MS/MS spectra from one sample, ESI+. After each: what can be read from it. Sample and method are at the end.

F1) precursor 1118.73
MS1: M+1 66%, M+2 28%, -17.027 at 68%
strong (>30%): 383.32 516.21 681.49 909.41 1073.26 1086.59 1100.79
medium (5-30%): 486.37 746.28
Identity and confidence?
Best ion formula, uncertain: C60H96N9O11+. Another ion of the same compound would help confirm this. Retention 2258 s. Collision energy 35.

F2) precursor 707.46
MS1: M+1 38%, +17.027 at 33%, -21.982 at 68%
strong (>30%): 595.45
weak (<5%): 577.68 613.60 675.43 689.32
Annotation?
Best ion formula, uncertain: C38H69NaO8P+. Another ion of the same compound would help confirm this. Confidence 0.52. Retention 2259 s. Collision energy 35.

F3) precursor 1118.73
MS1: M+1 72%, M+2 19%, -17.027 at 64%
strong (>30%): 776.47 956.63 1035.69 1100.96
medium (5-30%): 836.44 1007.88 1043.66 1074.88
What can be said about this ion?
Best ion formula, uncertain: C60H96N9O11+. Another ion of the same compound would help confirm this. Confidence 0.74. Retention 2260 s. Collision energy 35.

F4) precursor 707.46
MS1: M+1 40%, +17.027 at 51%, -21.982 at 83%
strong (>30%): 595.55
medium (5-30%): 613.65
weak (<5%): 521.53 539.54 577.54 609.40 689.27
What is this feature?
Best ion formula, uncertain: C40H68O8P+. A better scan would help confirm this. Retention 2261 s. Collision energy 35.

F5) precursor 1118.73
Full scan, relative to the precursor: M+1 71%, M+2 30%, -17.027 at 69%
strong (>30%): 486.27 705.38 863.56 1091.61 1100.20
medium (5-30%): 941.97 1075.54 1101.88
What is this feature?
Best ion formula, uncertain: C60H96N9O11+. Another ion of the same compound would help confirm this. Retention 2262 s. Collision energy 35.

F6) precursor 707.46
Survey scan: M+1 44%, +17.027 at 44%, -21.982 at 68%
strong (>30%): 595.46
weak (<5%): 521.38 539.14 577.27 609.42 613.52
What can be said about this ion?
Best ion formula, uncertain: C40H68O8P+. Confidence 0.57. Retention 2263 s. Collision energy 35.
Ranked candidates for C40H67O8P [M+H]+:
  16% CCC=CCC=CCC=CCC=CCC=CCCCCCC(=O)OC(COC(=O)CCCCCCCC=CCCCC)COP(=O)(O)OC
  6% CCC=CCC=CCC=CCCCCCCCC(=O)OCC(COP(=O)(O)OC)OC(=O)CCCCCCCC=CCC=CCC=CCC
  6% CCC=CCC=CCC=CCCCCCCCCCC(=O)OC(COC(=O)CCCCCC=CCC=CCC=CCC)COP(=O)(O)OC
  5% CCC=CCC=CCC=CCC=CCCCCC(=O)OC(COC(=O)CCCCCCCC=CCC=CCCCCC)COP(=O)(O)OC
  5% CCC=CCC=CCC=CCC=CCCC(=O)OC(COC(=O)CCCCCCCCCC=CCC=CCCCCC)COP(=O)(O)OC
  62% other

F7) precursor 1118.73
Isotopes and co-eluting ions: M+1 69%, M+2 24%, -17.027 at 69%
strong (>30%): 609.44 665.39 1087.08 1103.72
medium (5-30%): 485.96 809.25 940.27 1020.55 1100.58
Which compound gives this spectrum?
Best ion formula, uncertain: C60H96N9O11+. Another ion of the same compound would help confirm this. Retention 2264 s. Collision energy 35.

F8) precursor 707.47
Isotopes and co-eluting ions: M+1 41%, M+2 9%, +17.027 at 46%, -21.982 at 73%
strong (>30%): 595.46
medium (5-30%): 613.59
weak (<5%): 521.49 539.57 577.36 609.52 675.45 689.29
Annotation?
Best ion formula, uncertain: C40H68O8P+. A better scan would help confirm this. Retention 2265 s. Collision energy 35.

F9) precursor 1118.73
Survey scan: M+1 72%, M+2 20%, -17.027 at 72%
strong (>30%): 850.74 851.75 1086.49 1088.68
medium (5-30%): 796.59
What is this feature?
Best ion formula, uncertain: C60H96N9O11+. Another ion of the same compound would help confirm this. Confidence 0.71. Retention 2266 s. Collision energy 35.

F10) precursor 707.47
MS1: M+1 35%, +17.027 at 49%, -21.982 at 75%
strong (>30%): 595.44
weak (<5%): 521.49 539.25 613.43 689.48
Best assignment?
Best ion formula, uncertain: C40H68O8P+. A better scan would help confirm this. Confidence 0.73. Retention 2267 s. Collision energy 35.
Ranked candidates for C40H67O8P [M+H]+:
  9% CCC=CCC=CCC=CCC=CCC=CCCCCCC(=O)OC(COC(=O)CCCCCCCC=CCCCC)COP(=O)(O)OC
  6% CCC=CCC=CCC=CCC=CCCCCC(=O)OC(COC(=O)CCCCCCCC=CCC=CCCCCC)COP(=O)(O)OC
  6% CCC=CCC=CCC=CCCCCCCCCCC(=O)OC(COC(=O)CCCCCC=CCC=CCC=CCC)COP(=O)(O)OC
  5% CCC=CCC=CCC=CCCCCCCCC(=O)OCC(COP(=O)(O)OC)OC(=O)CCCCCCCC=CCC=CCC=CCC
  5% CCC=CCC=CCC=CCC=CCCCCCCC(=O)OC(COC(=O)CCCCCCCC=CCC=CCCC)COP(=O)(O)OC
  69% other

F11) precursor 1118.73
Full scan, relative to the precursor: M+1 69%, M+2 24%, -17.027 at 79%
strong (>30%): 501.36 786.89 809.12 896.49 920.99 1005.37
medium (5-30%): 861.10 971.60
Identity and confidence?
Best ion formula, uncertain: C60H96N9O11+. Another ion of the same compound would help confirm this. Retention 2268 s. Collision energy 35.

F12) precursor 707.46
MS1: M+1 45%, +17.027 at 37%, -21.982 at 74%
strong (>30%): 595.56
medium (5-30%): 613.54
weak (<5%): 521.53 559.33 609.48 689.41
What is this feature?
Best ion formula, uncertain: C40H68O8P+. A better scan would help confirm this. Retention 2269 s. Collision energy 35.

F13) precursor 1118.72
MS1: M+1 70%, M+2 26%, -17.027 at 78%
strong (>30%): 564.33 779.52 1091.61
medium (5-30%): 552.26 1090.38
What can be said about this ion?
Best ion formula, uncertain: C60H96N9O11+. Another ion of the same compound would help confirm this. Retention 2270 s. Collision energy 35.

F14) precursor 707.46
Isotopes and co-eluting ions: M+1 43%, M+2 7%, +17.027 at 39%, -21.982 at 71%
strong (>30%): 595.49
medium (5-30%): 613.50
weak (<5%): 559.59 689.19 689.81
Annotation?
Best ion formula, uncertain: C40H68O8P+. A better scan would help confirm this. Retention 2271 s. Collision energy 35.

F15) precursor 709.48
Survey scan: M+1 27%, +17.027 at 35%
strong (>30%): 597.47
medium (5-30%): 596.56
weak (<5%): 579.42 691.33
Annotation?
Best ion formula, uncertain: C40H68O8P+. What was isolated is the M+2 isotope of that ion. Retention 2272 s. Collision energy 35.

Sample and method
Species named by the depositors: Brassica oleracea var. capitata
Instrument: LTQ-FT (Thermo Fisher Scientific)
Run details: cultivar: Kinkei201gou; organism: Brassica oleracea var. capitata; tissue: leaf
Study: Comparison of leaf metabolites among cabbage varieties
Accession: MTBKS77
